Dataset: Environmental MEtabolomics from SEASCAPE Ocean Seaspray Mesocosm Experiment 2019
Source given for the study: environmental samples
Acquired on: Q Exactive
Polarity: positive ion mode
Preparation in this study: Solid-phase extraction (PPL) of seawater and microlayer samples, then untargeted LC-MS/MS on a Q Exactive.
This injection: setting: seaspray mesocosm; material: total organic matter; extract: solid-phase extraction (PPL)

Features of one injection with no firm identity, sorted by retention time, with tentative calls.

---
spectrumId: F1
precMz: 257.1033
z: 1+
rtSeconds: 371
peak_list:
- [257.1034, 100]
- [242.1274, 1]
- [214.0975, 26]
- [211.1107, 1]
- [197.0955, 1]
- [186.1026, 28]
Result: [M+H]+ of C13H12N4O2, probably Lumiflavin, Cc1cc2nc3c(O)nc(=O)nc-3n(C)c2cc1C. Class: Pteridines and derivatives. Confidence 0.80.
Assigned peaks: 257.1034 precursor; 214.0975 C12H12N3O+; 186.1026 C11H12N3+
Ranked candidates for C13H12N4O2 [M+H]+: Lumiflavin, Cc1cc2nc3c(O)nc(=O)nc-3n(C)c2cc1C (0.80); none of these (0.20)

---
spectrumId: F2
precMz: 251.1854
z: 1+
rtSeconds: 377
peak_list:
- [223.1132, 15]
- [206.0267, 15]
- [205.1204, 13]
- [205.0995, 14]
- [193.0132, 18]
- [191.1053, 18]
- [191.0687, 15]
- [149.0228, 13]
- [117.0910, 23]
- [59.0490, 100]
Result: Ion C12H27O5+, likely [M+H]+ of C12H26O5; structure open.

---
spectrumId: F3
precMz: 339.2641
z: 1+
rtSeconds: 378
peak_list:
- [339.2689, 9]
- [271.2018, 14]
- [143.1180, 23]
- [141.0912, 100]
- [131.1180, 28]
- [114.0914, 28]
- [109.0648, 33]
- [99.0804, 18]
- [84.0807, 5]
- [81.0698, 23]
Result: Ion C19H35N2O3+, likely [M+H]+ of C19H34N2O3; structure open. Confidence 0.85.
Assigned peaks: 271.2018 C14H27N2O3+; 143.1180 C7H15N2O+; 141.0912 C8H13O2+; 131.1180 C6H15N2O+; 114.0914 C6H12NO+; 109.0648 C7H9O+; 99.0804 C6H11O+; 84.0807 C5H10N+; 81.0698 C6H9+

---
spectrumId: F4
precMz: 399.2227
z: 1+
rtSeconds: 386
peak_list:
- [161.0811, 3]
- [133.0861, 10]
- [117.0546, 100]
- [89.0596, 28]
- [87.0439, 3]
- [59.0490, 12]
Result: [M+H]+ of C17H34O10; best candidate, uncertain: COC(=O)COCCOCCOCCOCCOCCOCCOCCO. Class: Carboxylic acids and derivatives. Confidence 0.60.
Assigned peaks: 133.0861 C6H13O3+; 117.0546 C5H9O3+; 89.0596 C4H9O2+; 59.0490 C3H7O+
Ranked candidates for C17H34O10 [M+H]+: COC(=O)COCCOCCOCCOCCOCCOCCOCCO (0.60); O=C(O)CCOCCOCCOCCOCCOCCOCCOCCO (0.05); none of these (0.35)

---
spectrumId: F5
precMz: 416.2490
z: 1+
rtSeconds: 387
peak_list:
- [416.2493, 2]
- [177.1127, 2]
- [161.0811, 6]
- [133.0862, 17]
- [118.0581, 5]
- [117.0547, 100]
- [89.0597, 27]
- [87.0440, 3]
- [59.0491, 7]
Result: [M+NH4]+ of C17H34O10, probably COC(=O)COCCOCCOCCOCCOCCOCCOCCO. Class: Carboxylic acids and derivatives. Confidence 0.70.
Assigned peaks: 416.2493 precursor; 161.0811 C7H13O4+; 133.0862 C6H13O3+ from *CCOCCOCCO; 117.0547 C5H9O3+; 89.0597 C4H9O2+ from *CCOCCO; 59.0491 C3H7O+
Ranked candidates for C17H34O10 [M+NH4]+: COC(=O)COCCOCCOCCOCCOCCOCCOCCO (0.70); O=C(O)CCOCCOCCOCCOCCOCCOCCOCCO (0.04); none of these (0.26)

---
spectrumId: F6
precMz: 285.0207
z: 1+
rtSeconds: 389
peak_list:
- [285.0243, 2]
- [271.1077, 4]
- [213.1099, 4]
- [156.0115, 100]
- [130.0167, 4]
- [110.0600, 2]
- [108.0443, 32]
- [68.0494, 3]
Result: [M+H]+ of C10H9ClN4O2S, probably Sulfachloropyridazine, Nc1ccc(S(=O)(=O)Nc2ccc(Cl)nn2)cc1. Class: Benzene and substituted derivatives. Confidence 0.90.
Assigned peaks: 156.0115 C6H6NO2S+ from *S(=O)(=O)c1ccc(N)cc1; 130.0167 C4H5ClN3+ from *Nc1ccc(Cl)nn1; 108.0443 C6H6NO+
Ranked candidates for C10H9ClN4O2S [M+H]+: Sulfachloropyridazine, Nc1ccc(S(=O)(=O)Nc2ccc(Cl)nn2)cc1 (0.90); Sulfaclozine, Nc1ccc(S(=O)(=O)Nc2cncc(Cl)n2)cc1 (0.04); none of these (0.06)

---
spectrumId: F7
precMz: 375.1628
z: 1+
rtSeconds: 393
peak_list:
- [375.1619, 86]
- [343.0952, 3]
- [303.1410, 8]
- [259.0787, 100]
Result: Formula candidates: C15H28NaO9+ (score 0.38, explains 66%); C21H27O4S+ (score 0.12, explains 66%).

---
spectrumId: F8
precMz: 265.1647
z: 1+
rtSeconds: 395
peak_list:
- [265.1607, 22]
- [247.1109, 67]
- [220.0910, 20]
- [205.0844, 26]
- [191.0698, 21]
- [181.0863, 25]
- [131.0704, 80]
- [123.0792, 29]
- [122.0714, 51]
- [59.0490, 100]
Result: Ion C12H25O6+, likely [M+H]+ of C12H24O6; structure open.

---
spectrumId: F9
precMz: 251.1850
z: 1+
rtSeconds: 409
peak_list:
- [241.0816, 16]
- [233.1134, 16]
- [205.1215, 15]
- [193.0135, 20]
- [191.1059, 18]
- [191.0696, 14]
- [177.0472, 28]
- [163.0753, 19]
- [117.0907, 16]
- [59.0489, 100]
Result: Ion formula C12H27O5+; adduct and structure open. A better scan would help confirm this.

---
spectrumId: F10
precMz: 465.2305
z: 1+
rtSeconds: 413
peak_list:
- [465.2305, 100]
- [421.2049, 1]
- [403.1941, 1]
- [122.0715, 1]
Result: [M+Na]+ of C19H38O11; best candidate, uncertain: COC(=O)COCCOCCOCCOCCOCCOCCOCCOCCO. Class: Carboxylic acids and derivatives. This ion alone may not settle the call. Confidence 0.69.
Assigned peaks: 465.2305 precursor; 421.2049 C17H34NaO10+; 403.1941 C17H32NaO9+

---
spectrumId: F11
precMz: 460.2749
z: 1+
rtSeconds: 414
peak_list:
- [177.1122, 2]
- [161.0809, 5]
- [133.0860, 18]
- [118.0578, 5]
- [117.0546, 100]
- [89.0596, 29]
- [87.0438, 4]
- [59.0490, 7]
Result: [M+NH4]+ of C19H38O11, probably COC(=O)COCCOCCOCCOCCOCCOCCOCCOCCO. Class: Carboxylic acids and derivatives. Confidence 0.73.
Assigned peaks: 161.0809 C7H13O4+; 133.0860 C6H13O3+ from *CCOCCOCCO; 117.0546 C5H9O3+; 89.0596 C4H9O2+ from *CCOCCO; 59.0490 C3H7O+
Ranked candidates for C19H38O11 [M+NH4]+: COC(=O)COCCOCCOCCOCCOCCOCCOCCOCCO (0.73); O=C(O)CCOCCOCCOCCOCCOCCOCCOCCOCCO (0.05); none of these (0.22)

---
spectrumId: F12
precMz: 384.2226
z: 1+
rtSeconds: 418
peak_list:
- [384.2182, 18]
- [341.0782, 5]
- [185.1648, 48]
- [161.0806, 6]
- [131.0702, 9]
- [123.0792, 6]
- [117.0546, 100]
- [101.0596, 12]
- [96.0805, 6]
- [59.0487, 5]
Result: [M+NH4]+ of C16H30O9; best candidate, uncertain: CCOC(=O)CCOCCOCCOCCOCCOCC(=O)OC. Class: Carboxylic acids and derivatives. A better scan would help confirm this. Confidence 0.60.
Assigned peaks: 384.2182 precursor; 161.0806 C7H13O4+; 131.0702 C6H11O3+; 117.0546 C5H9O3+; 101.0596 C5H9O2+; 59.0487 C3H7O+
Ranked candidates for C16H30O9 [M+NH4]+: CCOC(=O)CCOCCOCCOCCOCCOCC(=O)OC (0.60); none of these (0.40)

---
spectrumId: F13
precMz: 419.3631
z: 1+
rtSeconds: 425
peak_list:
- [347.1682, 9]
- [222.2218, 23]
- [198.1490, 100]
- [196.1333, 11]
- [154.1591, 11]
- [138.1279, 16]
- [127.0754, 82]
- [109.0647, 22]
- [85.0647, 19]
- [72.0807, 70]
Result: Formula candidates: C26H47N2O2+ (score 0.73, explains 90%). The first would be C26H46N2O2 as [M+H]+. Under C26H47N2O2+: peaks explained: 222.2218 C15H28N+, 198.1490 C11H20NO2+, 196.1333 C11H18NO2+, 154.1591 C10H20N+, 138.1279 C9H16N+, 127.0754 C7H11O2+, 109.0647 C7H9O+, 85.0647 C5H9O+, 72.0807 C4H10N+.

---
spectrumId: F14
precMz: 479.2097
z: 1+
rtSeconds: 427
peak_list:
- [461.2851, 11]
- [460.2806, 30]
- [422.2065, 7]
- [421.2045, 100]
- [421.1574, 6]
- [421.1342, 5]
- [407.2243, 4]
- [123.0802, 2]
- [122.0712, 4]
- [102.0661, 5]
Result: [M+Na]+ of C19H36O12; best candidate, uncertain: COC(=O)COCCOCCOCCOCCOCCOCCOCCOCC(=O)O. Confidence 0.63.
Assigned peaks: 421.2045 C17H34NaO10+; 407.2243 C17H36NaO9+
Ranked candidates for C19H36O12 [M+Na]+: COC(=O)COCCOCCOCCOCCOCCOCCOCCOCC(=O)O (0.63); none of these (0.37)

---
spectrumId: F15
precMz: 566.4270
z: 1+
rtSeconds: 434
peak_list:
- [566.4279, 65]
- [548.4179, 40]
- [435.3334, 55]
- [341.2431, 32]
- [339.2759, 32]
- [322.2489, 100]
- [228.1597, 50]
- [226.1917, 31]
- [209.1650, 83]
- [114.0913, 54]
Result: Tentative composition C30H56N5O5+. Confidence 0.64.
Assigned peaks: 566.4279 precursor; 548.4179 C30H54N5O4+; 435.3334 C24H43N4O3+; 341.2431 C18H33N2O4+; 339.2759 C18H35N4O2+; 322.2489 C18H32N3O2+; 228.1597 C12H22NO3+; 226.1917 C12H24N3O+; 209.1650 C12H21N2O+; 114.0913 C6H12NO+
Ranked candidates for C30H55N5O5 [M+H]+: O=C1CCCCCNC(=O)CCCCCNC(=O)CCCCCNC(=O)CCCCCNC(=O)CCCCCN1 (0.11); N#CCCCCCNC(=O)CCCCCNC(=O)CCCCCNC(=O)CCCCCNC(=O)CCCCCO (in silico) (0.07); none of these (0.82)

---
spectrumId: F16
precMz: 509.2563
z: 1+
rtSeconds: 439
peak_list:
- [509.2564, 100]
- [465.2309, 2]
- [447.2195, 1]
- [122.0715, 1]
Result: [M+Na]+ of C21H42O12, probably COC(=O)COCCOCCOCCOCCOCCOCCOCCOCCOCCO. Class: Carboxylic acids and derivatives. This ion alone may not settle the call. Confidence 0.74.
Assigned peaks: 509.2564 precursor; 465.2309 C19H38NaO11+; 447.2195 C19H36NaO10+

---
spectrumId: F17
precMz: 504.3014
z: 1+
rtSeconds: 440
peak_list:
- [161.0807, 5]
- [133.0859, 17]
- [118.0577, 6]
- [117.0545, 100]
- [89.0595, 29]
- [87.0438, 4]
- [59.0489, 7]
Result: [M+NH4]+ of C21H42O12, probably COC(=O)COCCOCCOCCOCCOCCOCCOCCOCCOCCO. Class: Carboxylic acids and derivatives. Confidence 0.79.
Assigned peaks: 161.0807 C7H13O4+; 133.0859 C6H13O3+ from *CCOCCOCCO; 117.0545 C5H9O3+; 89.0595 C4H9O2+ from *CCOCCO; 87.0438 C4H7O2+; 59.0489 C3H7O+
Ranked candidates for C21H42O12 [M+NH4]+: COC(=O)COCCOCCOCCOCCOCCOCCOCCOCCOCCO (0.79); none of these (0.21)

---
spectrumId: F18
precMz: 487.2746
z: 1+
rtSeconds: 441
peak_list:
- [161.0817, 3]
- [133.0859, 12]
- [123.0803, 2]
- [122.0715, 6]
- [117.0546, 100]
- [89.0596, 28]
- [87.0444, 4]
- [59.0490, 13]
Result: [M+H]+ of C21H42O12; best candidate, uncertain: COC(=O)COCCOCCOCCOCCOCCOCCOCCOCCOCCO. Class: Carboxylic acids and derivatives. Confidence 0.63.
Assigned peaks: 133.0859 C6H13O3+; 117.0546 C5H9O3+; 89.0596 C4H9O2+; 59.0490 C3H7O+
Ranked candidates for C21H42O12 [M+H]+: COC(=O)COCCOCCOCCOCCOCCOCCOCCOCCOCCO (0.63); O=C(O)CCOCCOCCOCCOCCOCCOCCOCCOCCOCCO (0.07); none of these (0.30)

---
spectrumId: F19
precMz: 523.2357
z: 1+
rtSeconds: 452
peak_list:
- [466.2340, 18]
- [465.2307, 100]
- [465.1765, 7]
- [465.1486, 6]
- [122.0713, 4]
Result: Tentative composition C21H40NaO13+. Confidence 0.50.
Assigned peaks: 465.2307 C19H38NaO11+
Ranked candidates for C21H40O13 [M+Na]+: COC(=O)COCCOCCOCCOCCOCCOCCOCCOCCOCC(=O)O (0.46); none of these (0.54)

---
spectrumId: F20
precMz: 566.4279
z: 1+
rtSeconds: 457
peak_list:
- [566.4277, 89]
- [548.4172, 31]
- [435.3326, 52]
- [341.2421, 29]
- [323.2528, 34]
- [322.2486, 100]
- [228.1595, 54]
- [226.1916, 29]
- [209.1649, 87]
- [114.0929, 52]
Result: Tentative composition C30H56N5O5+. Confidence 0.64.
Assigned peaks: 566.4277 precursor; 548.4172 C30H54N5O4+; 435.3326 C24H43N4O3+; 341.2421 C16H31N5O3+•; 322.2486 C18H32N3O2+; 228.1595 C12H22NO3+; 226.1916 C12H24N3O+; 209.1649 C12H21N2O+
Ranked candidates for C30H55N5O5 [M+H]+: O=C1CCCCCNC(=O)CCCCCNC(=O)CCCCCNC(=O)CCCCCNC(=O)CCCCCN1 (0.11); N#CCCCCCNC(=O)CCCCCNC(=O)CCCCCNC(=O)CCCCCNC(=O)CCCCCO (in silico) (0.07); none of these (0.82)

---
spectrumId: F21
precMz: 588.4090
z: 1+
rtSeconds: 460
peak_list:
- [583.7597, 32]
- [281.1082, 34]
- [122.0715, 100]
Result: [M+Na]+ of C30H55N5O5; best candidate, uncertain: O=C1CCCCCNC(=O)CCCCCNC(=O)CCCCCNC(=O)CCCCCNC(=O)CCCCCN1. This ion alone may not settle the call. Confidence 0.53.
Assigned peaks: 122.0715 C6H8N3+

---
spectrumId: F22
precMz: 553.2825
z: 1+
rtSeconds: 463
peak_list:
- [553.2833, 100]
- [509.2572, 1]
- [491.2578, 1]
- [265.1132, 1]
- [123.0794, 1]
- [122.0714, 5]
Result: Ion formula C23H46NaO13+; adduct and structure open. This ion alone may not settle the call.

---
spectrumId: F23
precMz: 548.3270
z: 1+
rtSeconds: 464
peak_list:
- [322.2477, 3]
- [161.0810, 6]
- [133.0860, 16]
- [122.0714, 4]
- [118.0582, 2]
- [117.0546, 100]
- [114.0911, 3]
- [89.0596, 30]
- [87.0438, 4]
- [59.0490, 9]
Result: [M+NH4]+ of C23H46O13, probably COC(=O)COCCOCCOCCOCCOCCOCCOCCOCCOCCOCCO. Class: Carboxylic acids and derivatives. Confidence 0.72.
Assigned peaks: 161.0810 C7H13O4+; 133.0860 C6H13O3+ from *CCOCCOCCO; 117.0546 C5H9O3+; 89.0596 C4H9O2+ from *CCOCCO; 87.0438 C4H7O2+; 59.0490 C3H7O+
Ranked candidates for C23H46O13 [M+NH4]+: COC(=O)COCCOCCOCCOCCOCCOCCOCCOCCOCCOCCO (0.72); O=C(O)CCOCCOCCOCCOCCOCCOCCOCCOCCOCCOCCO (0.04); none of these (0.24)

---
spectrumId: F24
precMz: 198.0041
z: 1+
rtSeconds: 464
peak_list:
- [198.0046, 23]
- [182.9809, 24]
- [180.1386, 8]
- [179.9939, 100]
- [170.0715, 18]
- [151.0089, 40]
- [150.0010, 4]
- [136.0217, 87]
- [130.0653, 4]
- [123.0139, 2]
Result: Ion C8H8NOS2+, likely [M+H]+ of C8H7NOS2; structure open. Class: Benzothiazoles. Confidence 0.89.
Assigned peaks: 198.0046 precursor; 182.9809 C7H5NOS2+•; 179.9939 C8H6NS2+; 151.0089 C7H5NOS+•; 150.0010 C7H4NOS+; 136.0217 C7H6NS+
Ranked candidates for C8H7NOS2 [M+H]+: 2-methylsulfinyl-1,3-benzothiazole, CS(=O)c1nc2ccccc2s1 (in silico) (0.21); none of these (0.79)

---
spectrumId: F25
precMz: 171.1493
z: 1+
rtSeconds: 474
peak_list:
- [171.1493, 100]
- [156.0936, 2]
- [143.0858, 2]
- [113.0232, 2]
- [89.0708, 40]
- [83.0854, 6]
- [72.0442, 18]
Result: Ion C9H19N2O+, likely [M+H]+ of C9H18N2O; structure open. Confidence 0.89.
Assigned peaks: 171.1493 precursor; 89.0708 C3H9N2O+; 83.0854 C6H11+; 72.0442 C3H6NO+
Ranked candidates for C9H18N2O [M+H]+: 3-Cyclohexyl-1,1-dimethylurea, CN(C)C(=O)NC1CCCCC1 (0.28); none of these (0.72)

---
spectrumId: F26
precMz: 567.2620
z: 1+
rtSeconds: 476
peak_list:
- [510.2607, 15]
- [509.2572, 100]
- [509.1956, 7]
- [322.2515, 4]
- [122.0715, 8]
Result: [M+Na]+ of C23H44O14; best candidate, uncertain: COC(=O)COCCOCCOCCOCCOCCOCCOCCOCCOCCOCC(=O)O. Class: Carboxylic acids and derivatives. This ion alone may not settle the call. Confidence 0.56.
Assigned peaks: 509.2572 C21H42NaO12+

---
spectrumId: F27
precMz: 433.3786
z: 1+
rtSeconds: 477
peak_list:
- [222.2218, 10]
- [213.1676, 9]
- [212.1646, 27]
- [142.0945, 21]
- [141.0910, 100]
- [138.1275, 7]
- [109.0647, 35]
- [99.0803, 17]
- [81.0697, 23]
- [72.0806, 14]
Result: Tentative composition C27H49N2O2+. Confidence 0.73.
Assigned peaks: 222.2218 C15H28N+; 212.1646 C12H22NO2+; 141.0910 C8H13O2+; 138.1275 C9H16N+; 109.0647 C7H9O+; 99.0803 C6H11O+; 81.0697 C6H9+; 72.0806 C4H10N+

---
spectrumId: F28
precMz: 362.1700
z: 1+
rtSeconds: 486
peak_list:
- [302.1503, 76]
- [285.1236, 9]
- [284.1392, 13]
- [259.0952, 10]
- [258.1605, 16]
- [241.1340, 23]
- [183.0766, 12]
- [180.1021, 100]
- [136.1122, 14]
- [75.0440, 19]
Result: Tentative composition C18H24N3O5+. Confidence 0.64.
Assigned peaks: 302.1503 C16H20N3O3+; 285.1236 C16H17N2O3+; 284.1392 C16H18N3O2+; 258.1605 C15H20N3O+; 241.1340 C15H17N2O+; 183.0766 C8H11N2O3+; 180.1021 C10H14NO2+; 136.1122 C9H14N+; 75.0440 C3H7O2+

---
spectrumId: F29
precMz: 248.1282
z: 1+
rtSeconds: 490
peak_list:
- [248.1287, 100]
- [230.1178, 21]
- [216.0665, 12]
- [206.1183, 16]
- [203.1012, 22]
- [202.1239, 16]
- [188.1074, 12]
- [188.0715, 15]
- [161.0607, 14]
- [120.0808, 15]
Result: Ion formula C14H18NO3+; adduct and structure open. Confidence 0.94.
Assigned peaks: 248.1287 precursor; 230.1178 C14H16NO2+; 206.1183 C12H16NO2+; 188.1074 C12H14NO+; 188.0715 C11H10NO2+; 120.0808 C8H10N+
Ranked candidates for C14H17NO3 [M+H]+: 1-(4-acetylphenyl)piperidine-4-carboxylic acid, CC(=O)c1ccc(N2CCC(C(=O)O)CC2)cc1 (0.20); N-(1-butyl-3-oxo-1H-2-benzofuran-5-yl)acetamide, CCCCC1OC(=O)c2cc(NC(C)=O)ccc21 (0.08); none of these (0.72)

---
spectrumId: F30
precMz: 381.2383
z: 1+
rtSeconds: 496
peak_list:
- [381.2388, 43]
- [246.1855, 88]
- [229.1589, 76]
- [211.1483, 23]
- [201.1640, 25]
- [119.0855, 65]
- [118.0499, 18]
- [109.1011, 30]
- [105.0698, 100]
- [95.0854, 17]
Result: Formula candidates: C20H33N2O5+ (score 0.65, explains 91%). The first would be C20H32N2O5 as [M+H]+. Under C20H33N2O5+: assigned ions: 246.1855 C16H24NO+, 229.1589 C16H21O+, 201.1640 C15H21+, 119.0855 C9H11+, 118.0499 C4H8NO3+, 109.1011 C8H13+, 105.0698 C8H9+, 95.0854 C7H11+.

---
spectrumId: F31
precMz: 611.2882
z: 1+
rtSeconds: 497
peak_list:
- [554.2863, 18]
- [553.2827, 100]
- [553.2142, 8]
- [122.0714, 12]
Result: [M+Na]+ of C25H48O15; best candidate, uncertain: COC(=O)COCCOCCOCCOCCOCCOCCOCCOCCOCCOCCOCC(=O)O. Class: Carboxylic acids and derivatives. This ion alone may not settle the call. Confidence 0.66.
Assigned peaks: 553.2827 C23H46NaO13+

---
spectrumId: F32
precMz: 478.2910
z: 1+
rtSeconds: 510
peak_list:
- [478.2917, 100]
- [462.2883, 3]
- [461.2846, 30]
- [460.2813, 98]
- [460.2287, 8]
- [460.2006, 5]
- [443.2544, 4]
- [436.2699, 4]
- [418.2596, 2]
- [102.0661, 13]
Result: Ion C25H40N3O6+, likely [M+H]+ of C25H39N3O6; structure open. Confidence 0.87.
Assigned peaks: 478.2917 precursor; 460.2813 C25H38N3O5+; 443.2544 C25H35N2O5+; 436.2699 C24H38NO6+; 102.0661 C3H8N3O+

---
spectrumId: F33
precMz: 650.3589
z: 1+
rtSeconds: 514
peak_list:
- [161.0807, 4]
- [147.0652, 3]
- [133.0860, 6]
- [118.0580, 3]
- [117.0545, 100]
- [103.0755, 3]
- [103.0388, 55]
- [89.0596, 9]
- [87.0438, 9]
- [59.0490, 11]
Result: [M+NH4]+ of C27H52O16, probably COC(=O)COCCOCCOCCOCCOCCOCCOCCOCCOCCOCCOCCOCC(=O)O. Class: Carboxylic acids and derivatives. Confidence 0.71.
Assigned peaks: 161.0807 C7H13O4+ from *CCOCCOCC(=O)OC; 133.0860 C6H13O3+; 117.0545 C5H9O3+ from *CCOCC(=O)OC; 103.0388 C4H7O3+; 89.0596 C4H9O2+; 87.0438 C4H7O2+; 59.0490 C3H7O+
Ranked candidates for C27H52O16 [M+NH4]+: COC(=O)COCCOCCOCCOCCOCCOCCOCCOCCOCCOCCOCCOCC(=O)O (0.71); none of these (0.29)

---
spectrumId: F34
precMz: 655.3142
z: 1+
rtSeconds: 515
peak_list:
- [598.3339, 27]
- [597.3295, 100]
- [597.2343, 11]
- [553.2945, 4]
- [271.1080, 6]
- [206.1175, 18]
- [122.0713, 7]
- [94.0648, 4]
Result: Ion formula C27H52NaO16+; adduct and structure open. This ion alone may not settle the call.
